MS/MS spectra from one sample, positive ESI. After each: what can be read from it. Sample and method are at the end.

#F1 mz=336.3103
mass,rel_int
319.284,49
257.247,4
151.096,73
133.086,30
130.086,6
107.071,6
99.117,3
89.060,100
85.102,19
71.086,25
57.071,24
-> Likely Triethylene Glycol Monododecyl Ether, CCCCCCCCCCCCOCCOCCOCCO or a close isomer (C18H38O4, [M+NH4]+). Class: Organooxygen compounds. Eluted at 10.9 min.
Peak formulas, by exact mass: 319.284 C18H39O4+ loss of NH3; 151.096 C6H15O4+; 107.071 C4H11O3+; 85.102 C6H13+; 71.086 C5H11+; 57.071 C4H9+
Possible structures for C18H38O4 [M+NH4]+ (probability): Triethylene Glycol Monododecyl Ether, CCCCCCCCCCCCOCCOCCOCCO (71%); 2-[2-[2-(10-methylundecoxy)ethoxy]ethoxy]ethanol, CC(C)CCCCCCCCCOCCOCCOCCO (6%); 2-[2-[2-(3-methylundecoxy)ethoxy]ethoxy]ethanol, CCCCCCCCC(C)CCOCCOCCOCCO (5%); 2-[2-[2-(9-methylundecoxy)ethoxy]ethoxy]ethanol, CCC(C)CCCCCCCCOCCOCCOCCO (4%); 2-[2-[2-(5-methylundecoxy)ethoxy]ethoxy]ethanol, CCCCCCC(C)CCCCOCCOCCOCCO (3%); not listed (11%)

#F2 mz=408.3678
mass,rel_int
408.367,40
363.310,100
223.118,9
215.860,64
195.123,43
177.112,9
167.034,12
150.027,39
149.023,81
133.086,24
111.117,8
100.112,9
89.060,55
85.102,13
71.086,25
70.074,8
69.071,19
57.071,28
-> [M+NH4]+ of C22H46O5; a weak lead is 2-[2-[2-(2-tetradecoxyethoxy)ethoxy]ethoxy]ethanol, CCCCCCCCCCCCCCOCCOCCOCCOCCO or something close to it. Eluted at 10.9 min.
Peak formulas, by exact mass: 408.367 C22H50NO5+ (precursor); 363.310 C20H43O5+ loss of C2H7N; 195.123 C8H19O5+; 111.117 C8H15+; 85.102 C6H13+; 71.086 C5H11+; 69.071 C5H9+; 57.071 C4H9+
Possible structures for C22H46O5 [M+NH4]+ (probability): 2-[2-[2-(2-tetradecoxyethoxy)ethoxy]ethoxy]ethanol, CCCCCCCCCCCCCCOCCOCCOCCOCCO (31%); not listed (69%)

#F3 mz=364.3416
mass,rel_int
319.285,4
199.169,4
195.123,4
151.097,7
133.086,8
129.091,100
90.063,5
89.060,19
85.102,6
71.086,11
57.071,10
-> Likely formula C20H42O4 ([M+NH4]+, ion C20H46NO4+). Class: Organooxygen compounds. Eluted at 10.9 min.
Peak formulas, by exact mass: 319.285 C18H39O4+ loss of C2H7N; 151.097 C6H15O4+; 129.091 C7H13O2+; 85.102 C6H13+; 71.086 C5H11+; 57.071 C4H9+
Possible structures for C20H42O4 [M+NH4]+ (probability): 2-[2-(2-tetradecoxyethoxy)ethoxy]ethanol, CCCCCCCCCCCCCCOCCOCCOCCO (45%); not listed (55%)

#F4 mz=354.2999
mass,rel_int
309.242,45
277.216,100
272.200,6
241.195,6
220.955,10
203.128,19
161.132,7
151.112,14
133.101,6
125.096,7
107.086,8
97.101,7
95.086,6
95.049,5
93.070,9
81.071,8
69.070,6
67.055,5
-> Tentatively the lipid FA 21:3;O (C21H36O3, [M+NH4]+). Eluted at 10.9 min.
Peak formulas, by exact mass: 309.242 C19H33O3+ loss of C2H7N; 277.216 C18H29O2+ loss of C3H11NO; 241.195 C18H25+; 161.132 C12H17+; 151.112 C10H15O+; 133.101 C10H13+; 125.096 C8H13O+; 107.086 C8H11+; 97.101 C7H13+; 95.086 C7H11+; 95.049 C6H7O+; 93.070 C7H9+; 81.071 C6H9+; 69.070 C5H9+; 67.055 C5H7+

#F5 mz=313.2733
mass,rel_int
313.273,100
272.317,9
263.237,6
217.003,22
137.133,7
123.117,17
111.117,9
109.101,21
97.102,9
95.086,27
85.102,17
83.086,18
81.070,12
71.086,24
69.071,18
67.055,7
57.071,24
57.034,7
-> Likely the lipid MG 16:0 (C19H38O4, [M+H-H2O]+). Eluted at 10.9 min.
Peak formulas, by exact mass: 313.273 C19H37O3+ (precursor); 263.237 C18H31O+ loss of CH6O2; 137.133 C10H17+; 123.117 C9H15+; 111.117 C8H15+; 109.101 C8H13+; 97.102 C7H13+; 95.086 C7H11+; 85.102 C6H13+; 83.086 C6H11+; 81.070 C6H9+; 71.086 C5H11+; 69.071 C5H9+; 67.055 C5H7+; 57.071 C4H9+; 57.034 C3H5O+

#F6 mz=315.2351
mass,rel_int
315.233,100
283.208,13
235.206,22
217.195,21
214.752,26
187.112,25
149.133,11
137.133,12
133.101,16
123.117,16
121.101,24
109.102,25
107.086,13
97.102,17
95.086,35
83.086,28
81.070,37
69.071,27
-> Low-mass fragments fit 137.133 C10H17+, 123.117 C9H15+, 109.102 C8H13+, 107.086 C8H11+, 97.102 C7H13+, 95.086 C7H11+, 83.086 C6H11+, 81.070 C6H9+. Eluted at 11.0 min.

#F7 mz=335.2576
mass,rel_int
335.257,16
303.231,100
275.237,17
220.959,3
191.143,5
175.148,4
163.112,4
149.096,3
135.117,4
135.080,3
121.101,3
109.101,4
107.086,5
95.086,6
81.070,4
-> Likely formula C21H34O3 ([M+H]+, ion C21H35O3+). Eluted at 11.0 min.
Peak formulas, by exact mass: 335.257 C21H35O3+ (precursor); 303.231 C20H31O2+ loss of CH4O; 275.237 C19H31O+ loss of C2H4O2; 191.143 C13H19O+; 163.112 C11H15O+; 109.101 C8H13+; 107.086 C8H11+; 95.086 C7H11+; 81.070 C6H9+

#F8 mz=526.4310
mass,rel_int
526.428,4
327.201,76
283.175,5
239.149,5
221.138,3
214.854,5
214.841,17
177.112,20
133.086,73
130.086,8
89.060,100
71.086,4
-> Likely formula C27H56O8 ([M+NH4]+, ion C27H60NO8+). Eluted at 11.0 min.
Peak formulas, by exact mass: 526.428 C27H60NO8+ (precursor); 327.201 C14H31O8+; 283.175 C12H27O7+; 239.149 C10H23O6+
Possible structures for C27H56O8 [M+NH4]+ (probability): CCCCCCCCCCCCCOCCOCCOCCOCCOCCOCCOCCO (15%); CC(C)CCCCCCCCCCOCCOCCOCCOCCOCCOCCOCCO (6%); not listed (79%)

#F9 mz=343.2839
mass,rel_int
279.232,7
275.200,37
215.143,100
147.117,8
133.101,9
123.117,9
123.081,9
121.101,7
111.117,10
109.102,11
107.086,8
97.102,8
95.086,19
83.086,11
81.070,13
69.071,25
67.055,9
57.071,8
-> Likely formula C20H38O4 ([M+H]+, ion C20H39O4+). Some main peaks are unassigned, so the spectrum may be mixed. Eluted at 11.1 min.

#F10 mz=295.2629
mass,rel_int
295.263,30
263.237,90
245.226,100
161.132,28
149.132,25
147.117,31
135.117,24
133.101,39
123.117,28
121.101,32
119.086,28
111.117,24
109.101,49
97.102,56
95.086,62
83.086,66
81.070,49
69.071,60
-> Tentatively the lipid FA 18:1;O methyl ester (C19H36O3, [M+H-H2O]+). Eluted at 11.1 min.
Peak formulas, by exact mass: 295.263 C19H35O2+ (precursor); 263.237 C18H31O+ loss of CH4O; 245.226 C18H29+ loss of CH6O2; 161.132 C12H17+; 149.132 C11H17+; 147.117 C11H15+; 135.117 C10H15+; 133.101 C10H13+; 123.117 C9H15+; 121.101 C9H13+; 119.086 C9H11+; 111.117 C8H15+; 109.101 C8H13+; 97.102 C7H13+; 95.086 C7H11+; 83.086 C6H11+; 81.070 C6H9+; 69.071 C5H9+

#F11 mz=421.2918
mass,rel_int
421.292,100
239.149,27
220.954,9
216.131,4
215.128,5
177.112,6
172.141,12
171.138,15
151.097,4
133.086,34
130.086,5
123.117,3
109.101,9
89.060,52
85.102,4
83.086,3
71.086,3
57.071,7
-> Tentative composition C23H42NaO5+. This ion alone may not settle the call. Eluted at 11.1 min.
Peak formulas, by exact mass: 421.292 C23H42NaO5+ (precursor); 215.128 C11H19O4+; 171.138 C10H19O2+; 151.097 C6H15O4+; 123.117 C9H15+; 109.101 C8H13+; 85.102 C6H13+; 83.086 C6H11+; 71.086 C5H11+; 57.071 C4H9+

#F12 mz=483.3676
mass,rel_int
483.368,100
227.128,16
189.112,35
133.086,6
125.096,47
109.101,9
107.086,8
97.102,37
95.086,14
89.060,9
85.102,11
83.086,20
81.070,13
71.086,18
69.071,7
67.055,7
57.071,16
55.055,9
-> Tentative composition C28H51O6+. This ion alone may not settle the call. Eluted at 11.1 min.
Peak formulas, by exact mass: 483.368 C28H51O6+ (precursor); 227.128 C12H19O4+; 189.112 C9H17O4+; 125.096 C8H13O+; 109.101 C8H13+; 107.086 C8H11+; 97.102 C7H13+; 95.086 C7H11+; 85.102 C6H13+; 83.086 C6H11+; 81.070 C6H9+; 71.086 C5H11+; 69.071 C5H9+; 67.055 C5H7+; 57.071 C4H9+; 55.055 C4H7+

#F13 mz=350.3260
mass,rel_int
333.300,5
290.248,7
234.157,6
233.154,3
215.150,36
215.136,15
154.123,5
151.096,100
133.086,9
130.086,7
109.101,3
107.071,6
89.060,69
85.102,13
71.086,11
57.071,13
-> [M+NH4]+ of C19H40O4; a weak lead is 2-[2-(2-tridecoxyethoxy)ethoxy]ethanol, CCCCCCCCCCCCCOCCOCCOCCO or something close to it. Class: Organooxygen compounds. Eluted at 11.2 min.
Peak formulas, by exact mass: 333.300 C19H41O4+ loss of NH3; 154.123 C9H16NO+; 151.096 C6H15O4+; 107.071 C4H11O3+; 85.102 C6H13+; 71.086 C5H11+; 57.071 C4H9+
Possible structures for C19H40O4 [M+NH4]+ (probability): 2-[2-(2-tridecoxyethoxy)ethoxy]ethanol, CCCCCCCCCCCCCOCCOCCOCCO (69%); not listed (31%)

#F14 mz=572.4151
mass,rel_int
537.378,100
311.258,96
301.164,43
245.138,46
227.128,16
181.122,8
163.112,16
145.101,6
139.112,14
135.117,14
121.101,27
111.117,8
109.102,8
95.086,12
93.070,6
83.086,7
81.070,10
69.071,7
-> Tentative composition C31H58NO8+. Eluted at 11.2 min.
Peak formulas, by exact mass: 537.378 C31H53O7+ loss of H2O + NH3; 311.258 C19H35O3+; 301.164 C15H25O6+; 245.138 C12H21O5+; 227.128 C12H19O4+; 181.122 C11H17O2+; 163.112 C11H15O+; 145.101 C11H13+; 139.112 C9H15O+; 135.117 C10H15+; 121.101 C9H13+; 111.117 C8H15+; 109.102 C8H13+; 95.086 C7H11+; 93.070 C7H9+; 83.086 C6H11+; 81.070 C6H9+; 69.071 C5H9+

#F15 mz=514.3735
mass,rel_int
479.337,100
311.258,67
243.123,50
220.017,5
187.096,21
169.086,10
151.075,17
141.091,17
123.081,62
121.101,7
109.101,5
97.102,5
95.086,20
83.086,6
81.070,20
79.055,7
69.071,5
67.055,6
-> Tentative composition C28H52NO7+. Eluted at 11.2 min.
Peak formulas, by exact mass: 479.337 C28H47O6+ loss of H2O + NH3; 311.258 C19H35O3+; 243.123 C12H19O5+; 187.096 C9H15O4+; 169.086 C9H13O3+; 151.075 C9H11O2+; 141.091 C8H13O2+; 123.081 C8H11O+; 121.101 C9H13+; 109.101 C8H13+; 97.102 C7H13+; 95.086 C7H11+; 83.086 C6H11+; 81.070 C6H9+; 79.055 C6H7+; 69.071 C5H9+; 67.055 C5H7+

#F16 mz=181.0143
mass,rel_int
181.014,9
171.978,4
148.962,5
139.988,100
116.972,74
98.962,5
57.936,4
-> Likely inorganic or metal-containing ion. Eluted at 11.2 min.

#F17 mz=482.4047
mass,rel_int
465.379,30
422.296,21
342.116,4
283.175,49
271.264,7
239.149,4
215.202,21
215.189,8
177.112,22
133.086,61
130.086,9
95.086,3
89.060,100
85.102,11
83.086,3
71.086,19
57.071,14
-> Likely formula C25H52O7 ([M+NH4]+, ion C25H56NO7+). Class: Organooxygen compounds. Eluted at 11.2 min.
Peak formulas, by exact mass: 465.379 C25H53O7+ loss of NH3; 283.175 C12H27O7+; 85.102 C6H13+; 71.086 C5H11+; 57.071 C4H9+
Possible structures for C25H52O7 [M+NH4]+ (probability): CCCCCCCCCCCCCOCCOCCOCCOCCOCCOCCO (28%); CCCCCCCCCCCC(C)OCCOCCOCCOCCOCCOCCO (in silico) (6%); not listed (66%)

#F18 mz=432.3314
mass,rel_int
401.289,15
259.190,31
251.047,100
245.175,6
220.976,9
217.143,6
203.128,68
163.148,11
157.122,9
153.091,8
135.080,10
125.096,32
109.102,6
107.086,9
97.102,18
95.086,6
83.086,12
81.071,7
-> Tentative composition C23H46NO6+. Eluted at 11.2 min.
Peak formulas, by exact mass: 259.190 C14H27O4+; 245.175 C13H25O4+; 217.143 C11H21O4+; 203.128 C10H19O4+; 163.148 C12H19+; 157.122 C9H17O2+; 153.091 C9H13O2+; 135.080 C9H11O+; 125.096 C8H13O+; 109.102 C8H13+; 107.086 C8H11+; 97.102 C7H13+; 95.086 C7H11+; 83.086 C6H11+; 81.071 C6H9+

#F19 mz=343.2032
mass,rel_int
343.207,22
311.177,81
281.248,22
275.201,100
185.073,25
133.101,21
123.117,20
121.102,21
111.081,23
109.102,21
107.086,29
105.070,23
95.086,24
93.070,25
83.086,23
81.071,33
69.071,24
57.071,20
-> Neutral losses: CH4O to 311.177. Low-mass fragments fit 133.101 C10H13+, 123.117 C9H15+, 121.102 C9H13+, 111.081 C7H11O+, 109.102 C8H13+, 107.086 C8H11+, 105.070 C8H9+, 95.086 C7H11+, 93.070 C7H9+, 83.086 C6H11+. Eluted at 11.2 min.

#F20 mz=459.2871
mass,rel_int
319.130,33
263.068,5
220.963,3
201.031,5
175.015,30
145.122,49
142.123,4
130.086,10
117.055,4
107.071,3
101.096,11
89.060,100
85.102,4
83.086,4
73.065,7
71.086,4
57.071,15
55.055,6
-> Ranked ion formulas (unconfirmed): C24H44O6P+, score 0.57. The first would be C24H43O6P as [M+H]+. Under C24H44O6P+: fragments: 319.130 C14H24O6P+, 263.068 C10H16O6P+, 201.031 C8H10O4P+, 175.015 C6H8O4P+, 145.122 C8H17O2+, 117.055 C5H9O3+, 101.096 C6H13O+, 85.102 C6H13+, 83.086 C6H11+, 73.065 C4H9O+, 71.086 C5H11+, 57.071 C4H9+, 55.055 C4H7+. Eluted at 11.2 min.

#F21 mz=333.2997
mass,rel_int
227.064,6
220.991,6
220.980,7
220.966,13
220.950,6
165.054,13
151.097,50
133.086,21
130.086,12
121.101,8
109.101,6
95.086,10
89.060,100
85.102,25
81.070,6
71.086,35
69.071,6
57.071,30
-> [M+H]+ of C19H40O4; a weak lead is 2-[2-(2-tridecoxyethoxy)ethoxy]ethanol, CCCCCCCCCCCCCOCCOCCOCCO or something close to it. Class: Organooxygen compounds. Eluted at 11.3 min.
Peak formulas, by exact mass: 151.097 C6H15O4+; 121.101 C9H13+; 109.101 C8H13+; 95.086 C7H11+; 85.102 C6H13+; 81.070 C6H9+; 71.086 C5H11+; 69.071 C5H9+; 57.071 C4H9+
Possible structures for C19H40O4 [M+H]+ (probability): 2-[2-(2-tridecoxyethoxy)ethoxy]ethanol, CCCCCCCCCCCCCOCCOCCOCCO (60%); 2-[2-[2-(11-methyldodecoxy)ethoxy]ethoxy]ethanol, CC(C)CCCCCCCCCCOCCOCCOCCO (4%); not listed (36%)

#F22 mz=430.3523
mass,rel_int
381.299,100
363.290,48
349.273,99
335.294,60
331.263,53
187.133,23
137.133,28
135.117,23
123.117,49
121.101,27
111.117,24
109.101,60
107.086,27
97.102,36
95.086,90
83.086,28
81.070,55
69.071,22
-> Likely formula C24H44O5 ([M+NH4]+, ion C24H48NO5+). Eluted at 11.3 min.
Peak formulas, by exact mass: 363.290 C23H39O3+ loss of CH9NO2; 349.273 C22H37O3+ loss of C2H11NO2; 335.294 C22H39O2+ loss of C2H9NO3; 331.263 C22H35O2+ loss of C2H13NO3; 187.133 C10H19O3+; 137.133 C10H17+; 135.117 C10H15+; 123.117 C9H15+; 121.101 C9H13+; 111.117 C8H15+; 109.101 C8H13+; 107.086 C8H11+; 97.102 C7H13+; 95.086 C7H11+; 83.086 C6H11+; 81.070 C6H9+; 69.071 C5H9+

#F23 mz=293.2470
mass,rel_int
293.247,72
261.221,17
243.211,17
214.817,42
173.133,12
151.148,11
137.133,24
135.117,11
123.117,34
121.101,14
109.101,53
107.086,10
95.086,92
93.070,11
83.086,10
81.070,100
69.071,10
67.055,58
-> Tentatively the lipid FA 18:3 methyl ester (C19H32O2, [M+H]+). Eluted at 11.3 min.
Peak formulas, by exact mass: 293.247 C19H33O2+ (precursor); 261.221 C18H29O+ loss of CH4O; 243.211 C18H27+ loss of CH6O2; 151.148 C11H19+; 137.133 C10H17+; 135.117 C10H15+; 123.117 C9H15+; 121.101 C9H13+; 109.101 C8H13+; 107.086 C8H11+; 95.086 C7H11+; 93.070 C7H9+; 83.086 C6H11+; 81.070 C6H9+; 69.071 C5H9+; 67.055 C5H7+

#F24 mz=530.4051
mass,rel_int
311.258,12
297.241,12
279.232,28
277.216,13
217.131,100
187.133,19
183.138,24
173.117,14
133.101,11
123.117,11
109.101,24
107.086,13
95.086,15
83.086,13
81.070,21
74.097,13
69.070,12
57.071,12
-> The ion is C29H56NO7+. A better scan would help confirm this. Eluted at 11.3 min.
Peak formulas, by exact mass: 311.258 C19H35O3+; 279.232 C18H31O2+; 277.216 C18H29O2+; 187.133 C10H19O3+; 183.138 C11H19O2+; 173.117 C9H17O3+; 133.101 C10H13+; 123.117 C9H15+; 109.101 C8H13+; 107.086 C8H11+; 95.086 C7H11+; 83.086 C6H11+; 81.070 C6H9+; 69.070 C5H9+; 57.071 C4H9+

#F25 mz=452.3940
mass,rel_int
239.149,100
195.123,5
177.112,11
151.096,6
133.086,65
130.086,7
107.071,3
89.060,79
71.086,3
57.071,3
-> Likely CCCCCCCCCCCCCCOCCOCCOCCOCCOCCO or a close isomer (C24H50O6, [M+NH4]+). Class: Organooxygen compounds. Eluted at 11.4 min.
Peak formulas, by exact mass: 239.149 C10H23O6+; 195.123 C8H19O5+; 151.096 C6H15O4+
Possible structures for C24H50O6 [M+NH4]+ (probability): CCCCCCCCCCCCCCOCCOCCOCCOCCOCCO (75%); not listed (25%)

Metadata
Source given for the study: environmental samples
Preparation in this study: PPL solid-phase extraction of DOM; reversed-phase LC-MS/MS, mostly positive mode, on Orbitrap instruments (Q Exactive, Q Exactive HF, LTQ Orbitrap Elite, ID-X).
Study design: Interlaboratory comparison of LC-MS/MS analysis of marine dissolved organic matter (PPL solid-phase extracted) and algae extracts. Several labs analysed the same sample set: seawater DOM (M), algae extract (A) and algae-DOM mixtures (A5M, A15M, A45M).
Sample metadata: method: laboratory 8; material: algae extract 45% in marine DOM; extract: PPL solid-phase extraction
Study: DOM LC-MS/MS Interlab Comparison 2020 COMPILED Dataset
